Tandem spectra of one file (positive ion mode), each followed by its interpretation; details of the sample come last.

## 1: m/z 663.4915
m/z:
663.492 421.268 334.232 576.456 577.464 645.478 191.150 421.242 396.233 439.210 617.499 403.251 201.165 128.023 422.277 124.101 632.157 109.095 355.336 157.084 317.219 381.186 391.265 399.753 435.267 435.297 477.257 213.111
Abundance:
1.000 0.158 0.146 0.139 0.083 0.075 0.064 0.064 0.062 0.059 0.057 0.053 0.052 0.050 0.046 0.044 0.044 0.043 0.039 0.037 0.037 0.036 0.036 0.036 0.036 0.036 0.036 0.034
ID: Ion formula probably C36H68N2NaO7+. This scan alone may not settle the call. Estimated probability 0.86. Elutes at 8.8 min.
Chance of each structure for C36H68N2O7 [M+Na]+: 0.32 CC(C)CCCCCCCCCCCC(=O)OC(CCCCCCCCCCC(C)C)CC(=O)NCC(=O)NC(CO)C(=O)O | 0.11 Topostin D (D640), CCCCCCCCCCCCCC(CC(=O)NCC(=O)NC(CO)C(=O)O)OC(=O)CCCCCCCCCCCC(C)C | 0.57 not listed
Fragment ions: 663.492: precursor | 645.478: C36H66N2NaO6+ loss of H2O | 421.268: C21H38N2NaO5+ | 421.242: C21H36NNaO6+• | 391.265: C20H39O7+ | 381.186: C18H30NaO7+ | 355.336: C26H43+ | 334.232: C18H33NNaO3+ | 213.111: C11H17O4+ | 201.165: C15H21+ | 157.084: C8H13O3+

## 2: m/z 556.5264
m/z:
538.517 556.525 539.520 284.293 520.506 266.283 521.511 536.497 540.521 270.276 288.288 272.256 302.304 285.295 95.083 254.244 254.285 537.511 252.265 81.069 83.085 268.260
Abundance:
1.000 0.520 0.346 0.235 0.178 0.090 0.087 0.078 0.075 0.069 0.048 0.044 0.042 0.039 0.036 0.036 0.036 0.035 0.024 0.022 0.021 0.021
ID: Probably Cer 34:0;O3, C34H69NO4, as [M+H]+. Estimated probability 0.85. Elutes at 9.0 min.
Fragment ions: 556.525: precursor | 538.517: C34H68NO3+ loss of H2O | 520.506: C34H66NO2+ loss of 2 H2O | 302.304: C18H40NO2+ | 288.288: C17H38NO2+ | 284.293: C18H38NO+ | 272.256: C16H34NO2+ | 270.276: C17H36NO+ | 266.283: C18H36N+

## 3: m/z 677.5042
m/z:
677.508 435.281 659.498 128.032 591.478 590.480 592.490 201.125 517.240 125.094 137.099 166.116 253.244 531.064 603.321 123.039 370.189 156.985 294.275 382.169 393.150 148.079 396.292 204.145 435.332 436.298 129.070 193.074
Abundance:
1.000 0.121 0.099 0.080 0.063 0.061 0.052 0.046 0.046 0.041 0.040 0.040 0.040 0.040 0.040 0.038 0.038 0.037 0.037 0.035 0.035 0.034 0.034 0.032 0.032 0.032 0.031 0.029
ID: C37H70N2NaO7+; most likely C37H70N2O7 as [M+Na]+. No structure assigned. This scan alone may not settle the call. Estimated probability 0.86. Elutes at 9.0 min.
Chance of each structure for C37H70N2O7 [M+Na]+: 0.39 CC(C)CCCCCCCCCCCC(=O)OC(CCCCCCCCCCCC(C)C)CC(=O)NCC(=O)NC(CO)C(=O)O | 0.06 NAGlySer 15:0/17:0, CCCCCCCCCCCCCCC(=O)OC(CCCCCCCC)CCCCCCCC(=O)NCC(=O)NC(CO)C(=O)O | 0.04 CCCC(C)CCCCCCCCCC(CC(=O)NCC(=O)NC(CO)C(=O)O)OC(=O)CCCCCCCCCCCC(C)C | 0.51 not listed
Fragment ions: 677.508: precursor | 659.498: C37H68N2NaO6+ loss of H2O | 590.480: C36H64NO5+ loss of CH6NNaO2 | 435.281: C22H40N2NaO5+ | 396.292: C19H42NO7+ | 382.169: C16H27N2NaO7+• | 294.275: C17H37NNaO+ | 201.125: C12H18NaO+ | 156.985: C2H2N2NaO5+ | 129.070: C10H9+ | 125.094: C6H14NaO+ | 123.039: C2H7N2O4+

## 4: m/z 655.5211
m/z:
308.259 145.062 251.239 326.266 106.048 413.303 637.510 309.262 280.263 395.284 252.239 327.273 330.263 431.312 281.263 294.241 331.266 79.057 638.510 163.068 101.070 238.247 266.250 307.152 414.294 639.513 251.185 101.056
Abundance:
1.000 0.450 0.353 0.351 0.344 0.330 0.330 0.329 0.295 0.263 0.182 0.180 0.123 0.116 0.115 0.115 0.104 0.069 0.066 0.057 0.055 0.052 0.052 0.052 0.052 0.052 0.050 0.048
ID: C37H71N2O7+; most likely C37H70N2O7 as [M+H]+. No structure assigned. Estimated probability 0.97. Elutes at 9.1 min.
Chance of each structure for C37H70N2O7 [M+H]+: 0.30 CC(C)CCCCCCCCCCCC(=O)OC(CCCCCCCCCCCC(C)C)CC(=O)NCC(=O)NC(CO)C(=O)O | 0.16 NAGlySer 15:0/17:0, CCCCCCCCCCCCCCC(=O)OC(CCCCCCCC)CCCCCCCC(=O)NCC(=O)NC(CO)C(=O)O | 0.54 not listed
Fragment ions: 637.510: C37H69N2O6+ loss of H2O | 431.312: C22H43N2O6+ | 330.263: C18H36NO4+ | 326.266: C19H36NO3+ | 308.259: C19H34NO2+ | 307.152: C17H23O5+ | 294.241: C18H32NO2+ | 280.263: C18H34NO+ | 251.185: C12H27O5+ | 106.048: C3H8NO3+ | 101.070: C4H9N2O+

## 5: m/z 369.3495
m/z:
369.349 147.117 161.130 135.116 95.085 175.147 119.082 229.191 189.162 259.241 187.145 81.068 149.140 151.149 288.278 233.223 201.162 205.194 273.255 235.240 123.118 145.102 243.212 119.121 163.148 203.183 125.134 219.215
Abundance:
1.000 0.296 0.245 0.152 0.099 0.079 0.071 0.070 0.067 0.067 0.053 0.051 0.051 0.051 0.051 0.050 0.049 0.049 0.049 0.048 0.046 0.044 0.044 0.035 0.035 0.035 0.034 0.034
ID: Ion formula probably C27H45+. Possibly formed in the source. Elutes at 9.2 min.

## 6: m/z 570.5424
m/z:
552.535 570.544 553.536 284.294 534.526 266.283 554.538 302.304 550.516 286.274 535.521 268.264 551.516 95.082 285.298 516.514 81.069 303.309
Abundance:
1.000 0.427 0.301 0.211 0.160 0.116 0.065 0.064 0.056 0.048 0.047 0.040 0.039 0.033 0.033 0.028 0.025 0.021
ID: Tentatively the lipid Cer 35:0;O3 (C35H71NO4, [M+H]+). Estimated probability 0.51. Elutes at 9.2 min.
Fragment ions: 570.544: precursor | 552.535: C35H70NO3+ loss of H2O | 534.526: C35H68NO2+ loss of 2 H2O | 302.304: C18H40NO2+ | 286.274: C17H36NO2+ | 284.294: C18H38NO+ | 266.283: C18H36N+

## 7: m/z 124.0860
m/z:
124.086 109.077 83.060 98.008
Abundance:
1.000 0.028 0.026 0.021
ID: Ion formula probably C6H10N3+. Elutes at 9.3 min.

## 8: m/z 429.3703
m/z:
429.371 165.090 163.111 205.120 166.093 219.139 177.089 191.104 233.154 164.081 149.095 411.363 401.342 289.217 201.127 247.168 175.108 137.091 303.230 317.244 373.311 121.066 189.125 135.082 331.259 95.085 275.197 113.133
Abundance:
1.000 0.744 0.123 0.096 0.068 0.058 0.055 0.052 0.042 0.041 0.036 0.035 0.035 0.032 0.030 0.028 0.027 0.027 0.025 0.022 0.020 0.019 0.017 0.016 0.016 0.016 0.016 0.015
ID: C29H49O2+; most likely C29H48O2 as [M+H]+. No structure assigned. Likely class: Prenol lipids. Estimated probability 0.72. Elutes at 9.3 min.
Chance of each structure for C29H48O2 [M+H]+: 0.30 C=C(C)CCCC(C)CCCC(C)CCCC1(C)CCc2c(C)c(O)c(C)c(C)c2O1 | 0.03 C=C(C)C(CCC(C)CCCC(C)C)CCC1(C)CCc2c(C)c(O)c(C)c(C)c2O1 | 0.67 not listed
Fragment ions: 429.371: precursor | 411.363: C29H47O+ loss of H2O | 401.342: C27H45O2+ loss of C2H4 | 289.217: C19H29O2+ | 233.154: C15H21O2+ | 219.139: C14H19O2+ | 205.120: C13H17O2+ | 201.127: C14H17O+ | 177.089: C11H13O2+ | 165.090: C10H13O2+ | 163.111: C11H15O+ | 149.095: C10H13O+

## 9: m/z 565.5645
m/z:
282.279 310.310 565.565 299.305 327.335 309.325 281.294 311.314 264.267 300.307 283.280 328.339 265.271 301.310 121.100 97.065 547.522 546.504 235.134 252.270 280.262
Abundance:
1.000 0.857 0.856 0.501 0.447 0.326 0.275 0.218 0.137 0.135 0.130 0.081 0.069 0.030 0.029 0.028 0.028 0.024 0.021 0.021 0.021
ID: [M+H]+ of C36H72N2O2; probably N-[2-(hexadecanoylamino)ethyl]octadecanamide, CCCCCCCCCCCCCCCCCC(=O)NCCNC(=O)CCCCCCCCCCCCCCC or a near isomer. Estimated probability 0.72. Elutes at 9.6 min.
Chance of each structure for C36H72N2O2 [M+H]+: 0.72 N-[2-(hexadecanoylamino)ethyl]octadecanamide, CCCCCCCCCCCCCCCCCC(=O)NCCNC(=O)CCCCCCCCCCCCCCC | 0.28 not listed
Fragment ions: 565.565: precursor | 327.335: C20H43N2O+ | 310.310: C20H40NO+ | 309.325: C20H41N2+ | 299.305: C18H39N2O+ | 282.279: C18H36NO+ | 281.294: C18H37N2+ | 264.267: C18H34N+

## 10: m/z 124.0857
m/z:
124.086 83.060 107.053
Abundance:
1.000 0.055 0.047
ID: Ion formula probably C6H10N3+. This scan alone may not settle the call. Estimated probability 0.88. Elutes at 9.6 min.
Fragment ions: 124.086: precursor | 83.060: C4H7N2+ loss of C2H3N

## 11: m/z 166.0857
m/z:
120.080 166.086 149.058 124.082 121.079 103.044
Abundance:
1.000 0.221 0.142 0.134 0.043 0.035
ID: Tentatively Phenylalanine, NC(Cc1ccccc1)C(=O)O or a related isomer (C9H11NO2, [M+H]+). Estimated probability 0.51. Elutes at 9.8 min.
Chance of each structure for C9H11NO2 [M+H]+: 0.43 Phenylalanine, NC(Cc1ccccc1)C(=O)O | 0.57 not listed
Fragment ions: 166.086: precursor | 149.058: C9H9O2+ loss of NH3 | 120.080: C8H10N+ loss of CH2O2

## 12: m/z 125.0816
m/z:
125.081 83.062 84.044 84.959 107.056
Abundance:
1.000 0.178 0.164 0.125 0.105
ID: Ion formula probably C5H9N4+. This scan alone may not settle the call. Elutes at 9.9 min.

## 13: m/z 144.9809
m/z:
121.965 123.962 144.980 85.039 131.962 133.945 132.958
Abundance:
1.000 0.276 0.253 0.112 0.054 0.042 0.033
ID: Reads as inorganic or metal-containing ion. Estimated probability 0.80. Elutes at 10.0 min.

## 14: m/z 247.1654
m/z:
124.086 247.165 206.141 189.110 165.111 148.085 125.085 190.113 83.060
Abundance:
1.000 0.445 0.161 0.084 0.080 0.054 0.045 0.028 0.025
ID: Ion formula probably C12H19N6+. This scan alone may not settle the call. Estimated probability 0.89. Elutes at 10.0 min.
Fragment ions: 247.165: precursor | 206.141: C10H16N5+ loss of C2H3N | 124.086: C6H10N3+

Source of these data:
Organism: Homo sapiens
MS platform: maXis
Material: feces
Extract: methanol-water (1:1)
Method: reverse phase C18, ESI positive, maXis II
Clinical group: liver cirrhosis
Data set: twin study
Keywords: fecal, NAFLD, twins
